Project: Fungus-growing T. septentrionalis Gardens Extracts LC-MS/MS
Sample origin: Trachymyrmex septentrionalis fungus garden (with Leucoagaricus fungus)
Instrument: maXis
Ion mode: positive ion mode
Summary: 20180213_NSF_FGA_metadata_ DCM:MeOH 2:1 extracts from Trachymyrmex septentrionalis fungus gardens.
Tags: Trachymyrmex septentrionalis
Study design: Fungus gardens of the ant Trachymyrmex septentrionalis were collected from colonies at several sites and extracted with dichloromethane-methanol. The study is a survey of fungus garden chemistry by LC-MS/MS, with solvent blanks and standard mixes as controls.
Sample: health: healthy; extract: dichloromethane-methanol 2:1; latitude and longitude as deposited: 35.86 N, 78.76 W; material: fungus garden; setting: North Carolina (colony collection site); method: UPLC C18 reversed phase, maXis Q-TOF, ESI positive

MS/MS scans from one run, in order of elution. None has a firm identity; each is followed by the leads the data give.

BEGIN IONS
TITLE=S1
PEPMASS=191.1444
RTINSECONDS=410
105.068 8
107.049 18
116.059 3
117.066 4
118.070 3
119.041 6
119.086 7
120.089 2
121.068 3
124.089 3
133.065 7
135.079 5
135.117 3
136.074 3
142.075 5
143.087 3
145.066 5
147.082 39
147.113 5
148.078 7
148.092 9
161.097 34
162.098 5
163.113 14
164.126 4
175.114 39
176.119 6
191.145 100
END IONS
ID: Ion formula probably C13H19O+. This scan alone may not settle the call.

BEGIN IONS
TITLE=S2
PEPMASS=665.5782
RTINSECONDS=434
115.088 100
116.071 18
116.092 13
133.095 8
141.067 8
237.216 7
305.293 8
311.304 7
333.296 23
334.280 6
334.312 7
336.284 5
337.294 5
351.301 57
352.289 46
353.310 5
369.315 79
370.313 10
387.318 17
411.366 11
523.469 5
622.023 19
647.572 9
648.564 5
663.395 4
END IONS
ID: [M+H]+ of C40H76N2O5; a weak lead is CCCCCCCCCC=CCCCCCCCC(=O)OC(CCCCCCCC)CCCCCCC(=O)NC(CCCN)C(=O)O or something close to it. Class: Carboxylic acids and derivatives. (p = 0.51).
Fragment ions: m/z 647.572 C40H75N2O4+ (loss of H2O); m/z 523.469 C33H63O4+; m/z 352.289 C24H36N2+•; m/z 351.301 C21H39N2O2+; m/z 334.312 C22H40NO+; m/z 311.304 C19H39N2O+; m/z 141.067 C6H9N2O2+; m/z 116.071 C5H10NO2+; m/z 115.088 C5H11N2O+
Possible structures for C40H76N2O5 [M+H]+ (probability): CCCCCCCCCCCCCC(CC(=O)NC(CCCN)C(=O)O)OC(=O)CCCCCCCCCC1CC1CCCCCC (0.28); CCCCCCCCCC=CCCCCCCCC(=O)OC(CCCCCCCC)CCCCCCC(=O)NC(CCCN)C(=O)O (0.15); something else (0.57)

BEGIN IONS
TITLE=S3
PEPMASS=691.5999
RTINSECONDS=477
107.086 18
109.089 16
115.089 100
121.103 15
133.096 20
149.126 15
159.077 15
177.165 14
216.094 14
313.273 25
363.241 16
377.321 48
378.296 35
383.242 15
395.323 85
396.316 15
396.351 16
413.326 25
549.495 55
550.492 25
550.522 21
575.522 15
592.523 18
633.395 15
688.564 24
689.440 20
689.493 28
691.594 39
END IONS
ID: Small ions: 133.096 C5H13N2O2+, 107.086 C8H11+.

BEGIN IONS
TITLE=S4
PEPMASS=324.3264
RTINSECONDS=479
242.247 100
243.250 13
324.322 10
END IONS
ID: C21H42NO+; most likely C21H41NO as [M+H]+. No structure assigned. This scan alone may not settle the call. (p = 0.89).
Fragment ions: m/z 242.247 C15H32NO+ (loss of C6H10)

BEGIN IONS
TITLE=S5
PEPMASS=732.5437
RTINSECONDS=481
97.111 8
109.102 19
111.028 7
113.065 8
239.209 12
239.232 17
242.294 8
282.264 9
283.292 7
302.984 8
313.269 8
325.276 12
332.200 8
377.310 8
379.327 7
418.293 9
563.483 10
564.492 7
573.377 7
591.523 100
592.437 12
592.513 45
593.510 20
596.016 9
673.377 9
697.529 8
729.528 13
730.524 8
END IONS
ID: Mass differences fit C2H8NO4P to 591.523. Small ions: 109.102 C8H13+.

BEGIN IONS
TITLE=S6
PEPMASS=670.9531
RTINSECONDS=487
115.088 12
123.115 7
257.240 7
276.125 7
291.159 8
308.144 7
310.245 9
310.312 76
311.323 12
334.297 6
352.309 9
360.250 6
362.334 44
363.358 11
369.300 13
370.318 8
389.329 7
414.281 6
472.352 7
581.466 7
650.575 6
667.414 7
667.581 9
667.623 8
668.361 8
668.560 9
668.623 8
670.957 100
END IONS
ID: Small ions: 115.088 C5H11N2O+.

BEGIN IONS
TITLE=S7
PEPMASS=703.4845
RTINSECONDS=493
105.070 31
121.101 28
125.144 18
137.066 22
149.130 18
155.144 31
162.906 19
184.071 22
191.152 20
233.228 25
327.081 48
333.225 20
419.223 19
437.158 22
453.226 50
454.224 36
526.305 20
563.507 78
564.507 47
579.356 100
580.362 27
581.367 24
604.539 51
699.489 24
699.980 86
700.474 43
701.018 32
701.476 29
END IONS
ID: Small ions: 155.144 C10H19O+, 121.101 C9H13+, 105.070 C8H9+.

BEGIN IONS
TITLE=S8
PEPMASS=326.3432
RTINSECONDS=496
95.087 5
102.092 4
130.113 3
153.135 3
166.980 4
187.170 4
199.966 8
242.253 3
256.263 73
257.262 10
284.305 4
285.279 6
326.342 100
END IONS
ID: [M+H]+ of C21H43NO; a weak lead is amylamine-C16:0, CCCCCCCCCCCCCCCC(=O)NCCCCC or something close to it. Class: Fatty Acyls. (p = 0.57).
Fragment ions: m/z 326.342 precursor; m/z 256.263 C16H34NO+ (loss of C5H10); m/z 102.092 C5H12NO+

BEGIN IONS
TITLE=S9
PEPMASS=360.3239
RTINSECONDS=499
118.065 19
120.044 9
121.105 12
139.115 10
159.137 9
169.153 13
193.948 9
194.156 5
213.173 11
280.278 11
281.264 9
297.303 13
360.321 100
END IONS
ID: Composition C22H43NNaO+; not identified further. Another ion of the same compound would help confirm this.

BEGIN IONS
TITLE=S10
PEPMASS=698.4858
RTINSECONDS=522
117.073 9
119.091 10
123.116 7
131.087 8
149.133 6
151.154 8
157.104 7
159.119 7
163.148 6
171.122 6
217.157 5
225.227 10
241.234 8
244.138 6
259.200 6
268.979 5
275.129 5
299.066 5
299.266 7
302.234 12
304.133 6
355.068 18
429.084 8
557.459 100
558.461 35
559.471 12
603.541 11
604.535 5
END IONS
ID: Small ions: 163.148 C12H19+, 149.133 C11H17+.

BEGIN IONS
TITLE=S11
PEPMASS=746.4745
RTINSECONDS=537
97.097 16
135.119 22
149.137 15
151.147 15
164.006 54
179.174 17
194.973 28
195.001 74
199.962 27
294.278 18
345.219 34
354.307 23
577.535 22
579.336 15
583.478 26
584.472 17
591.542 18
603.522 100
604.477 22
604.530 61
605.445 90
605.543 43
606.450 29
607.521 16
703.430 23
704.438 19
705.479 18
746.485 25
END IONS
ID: Ion formula probably C40H70NNaO8P+.
Fragment ions: m/z 705.479 C40H68NO7P+•; m/z 704.438 C38H66NaO8P+•; m/z 703.430 C38H65NaO8P+ (loss of C2H5N); m/z 607.521 C37H69NO5+•; m/z 604.530 C38H70NO4+; m/z 579.336 C31H50NO7P+•; m/z 577.535 C39H70NaO+

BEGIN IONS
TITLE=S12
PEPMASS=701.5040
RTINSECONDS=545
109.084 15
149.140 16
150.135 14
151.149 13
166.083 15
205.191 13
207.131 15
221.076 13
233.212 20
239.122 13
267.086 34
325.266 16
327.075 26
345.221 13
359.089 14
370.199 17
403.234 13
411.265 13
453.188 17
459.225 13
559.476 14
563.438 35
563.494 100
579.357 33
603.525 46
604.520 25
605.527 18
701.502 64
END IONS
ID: Mass differences fit H3PO4 to 603.525. Small ions: 151.149 C11H19+, 149.140 C5H17N4O+.

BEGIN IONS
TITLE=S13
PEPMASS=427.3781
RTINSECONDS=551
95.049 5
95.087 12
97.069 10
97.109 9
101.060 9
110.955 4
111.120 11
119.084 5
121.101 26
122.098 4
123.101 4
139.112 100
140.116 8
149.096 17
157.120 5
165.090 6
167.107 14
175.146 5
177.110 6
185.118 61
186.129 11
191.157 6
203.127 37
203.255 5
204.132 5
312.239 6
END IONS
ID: C26H51O4+; most likely C26H50O4 as [M+H]+. No structure assigned. Class: Fatty Acyls. (p = 0.90).
Fragment ions: m/z 203.127 C10H19O4+; m/z 185.118 C10H17O3+; m/z 167.107 C10H15O2+; m/z 165.090 C10H13O2+; m/z 149.096 C10H13O+; m/z 139.112 C9H15O+; m/z 121.101 C9H13+; m/z 101.060 C5H9O2+; m/z 95.049 C6H7O+
Possible structures for C26H50O4 [M+H]+ (probability): Dioctyl sebacate, CCCCCCCCOC(=O)CCCCCCCCC(=O)OCCCCCCCC (0.09); Hexacosanedioate, O=C(O)CCCCCCCCCCCCCCCCCCCCCCCCC(=O)O (0.07); something else (0.84)

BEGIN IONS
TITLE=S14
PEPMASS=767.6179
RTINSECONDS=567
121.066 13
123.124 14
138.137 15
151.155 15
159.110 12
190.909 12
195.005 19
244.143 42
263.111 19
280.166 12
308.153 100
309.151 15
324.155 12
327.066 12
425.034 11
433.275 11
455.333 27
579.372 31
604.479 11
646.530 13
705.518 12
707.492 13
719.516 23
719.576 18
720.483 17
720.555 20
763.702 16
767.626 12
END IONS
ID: Small ions: 121.066 C8H9O+.

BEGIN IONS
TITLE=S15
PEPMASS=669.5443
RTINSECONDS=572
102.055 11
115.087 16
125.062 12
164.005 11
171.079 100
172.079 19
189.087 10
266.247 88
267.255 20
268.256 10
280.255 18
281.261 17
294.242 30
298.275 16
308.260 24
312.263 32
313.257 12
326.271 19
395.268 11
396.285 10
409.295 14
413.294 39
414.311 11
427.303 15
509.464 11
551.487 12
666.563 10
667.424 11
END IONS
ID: Small ions: 115.087 C5H11N2O+, 102.055 C4H8NO2+.

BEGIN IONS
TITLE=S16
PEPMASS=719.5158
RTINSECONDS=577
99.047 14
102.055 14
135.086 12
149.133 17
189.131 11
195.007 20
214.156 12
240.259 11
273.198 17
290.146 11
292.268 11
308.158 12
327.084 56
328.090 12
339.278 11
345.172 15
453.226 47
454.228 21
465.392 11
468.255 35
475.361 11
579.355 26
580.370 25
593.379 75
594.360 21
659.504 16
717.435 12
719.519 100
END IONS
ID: Small ions: 149.133 C11H17+, 102.055 C4H8NO2+.

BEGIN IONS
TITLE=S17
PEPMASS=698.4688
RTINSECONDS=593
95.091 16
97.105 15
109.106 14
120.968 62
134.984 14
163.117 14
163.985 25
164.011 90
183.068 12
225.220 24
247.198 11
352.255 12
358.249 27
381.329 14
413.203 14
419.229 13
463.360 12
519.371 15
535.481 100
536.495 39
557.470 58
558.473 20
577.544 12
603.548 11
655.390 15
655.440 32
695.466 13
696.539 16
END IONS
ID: Ion formula probably C36H70NNaO8P+. Class: Glycerophospholipids. Another ion of the same compound would help confirm this. (p = 0.88).
Fragment ions: m/z 225.220 C15H29O+; m/z 183.068 C12H9NO+•; m/z 134.984 C3H4O4P+; m/z 120.968 C2H2O4P+

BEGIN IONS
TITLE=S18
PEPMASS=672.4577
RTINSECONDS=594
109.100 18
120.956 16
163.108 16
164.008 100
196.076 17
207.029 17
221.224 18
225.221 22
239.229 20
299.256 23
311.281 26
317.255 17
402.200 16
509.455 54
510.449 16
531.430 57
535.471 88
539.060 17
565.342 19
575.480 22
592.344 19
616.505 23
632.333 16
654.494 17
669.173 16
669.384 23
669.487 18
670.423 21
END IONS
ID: Ion formula probably C34H68NNaO8P+. (p = 0.57).
Fragment ions: m/z 575.480 C33H68O5P+ (loss of CNNaO3); m/z 535.471 C32H64NaO4+; m/z 402.200 C17H34NNaO6P+; m/z 299.256 C18H35O3+; m/z 225.221 C15H29O+; m/z 207.029 C10H7O5+; m/z 196.076 C13H10NO+; m/z 164.008 C2H8NNaO4P+

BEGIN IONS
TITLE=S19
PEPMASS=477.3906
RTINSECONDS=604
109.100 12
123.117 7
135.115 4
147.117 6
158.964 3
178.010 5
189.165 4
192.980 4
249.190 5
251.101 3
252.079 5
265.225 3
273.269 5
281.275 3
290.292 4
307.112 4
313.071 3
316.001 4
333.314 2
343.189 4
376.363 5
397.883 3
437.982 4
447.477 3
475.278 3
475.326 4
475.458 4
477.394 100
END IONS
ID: Small ions: 147.117 C11H15+, 123.117 C9H15+.
